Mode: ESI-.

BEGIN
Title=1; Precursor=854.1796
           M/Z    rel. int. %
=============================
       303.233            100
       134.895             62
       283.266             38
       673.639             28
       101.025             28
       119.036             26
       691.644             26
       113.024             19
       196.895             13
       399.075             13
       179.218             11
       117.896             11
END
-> No confident match or formula. Observed at 380 s. CE 30.

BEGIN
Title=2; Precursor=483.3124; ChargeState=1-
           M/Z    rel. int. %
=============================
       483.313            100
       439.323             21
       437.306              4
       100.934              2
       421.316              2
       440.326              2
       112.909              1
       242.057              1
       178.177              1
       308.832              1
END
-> Mass differences fit CO2 to 439.323, CH2O2 to 437.306. Tentative formulas, best first: C30H43O5-, score 0.79. Assuming C30H43O5-: fragments: 439.323 C29H43O3-, 437.306 C29H41O3-. Observed at 383 s. CE 30.

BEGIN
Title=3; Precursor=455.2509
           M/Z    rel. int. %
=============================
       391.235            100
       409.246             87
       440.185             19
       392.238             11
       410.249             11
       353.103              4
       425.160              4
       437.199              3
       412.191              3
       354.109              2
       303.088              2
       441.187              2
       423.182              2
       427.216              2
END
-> Mass differences fit CH2O2 to 409.246, CH2O2 + H2O to 391.235. Tentative formulas, best first: C20H39O11-, score 0.84. Assuming C20H39O11-: peaks explained: 409.246 C19H37O9-, 391.235 C19H35O8-. The spectrum may be mixed. Observed at 378 s. CE 30.

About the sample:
Source: Chryseobacterium timonianum
Acquired on: Thermo Orbitrap Exploris 120
Study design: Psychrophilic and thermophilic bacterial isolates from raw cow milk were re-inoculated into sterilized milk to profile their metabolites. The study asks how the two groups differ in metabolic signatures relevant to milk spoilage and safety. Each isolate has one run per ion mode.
Method: negative ion mode
Group: psychrophile
Material: sterilized milk culture
Treatment: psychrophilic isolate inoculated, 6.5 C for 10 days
Strain: isolate C5
Data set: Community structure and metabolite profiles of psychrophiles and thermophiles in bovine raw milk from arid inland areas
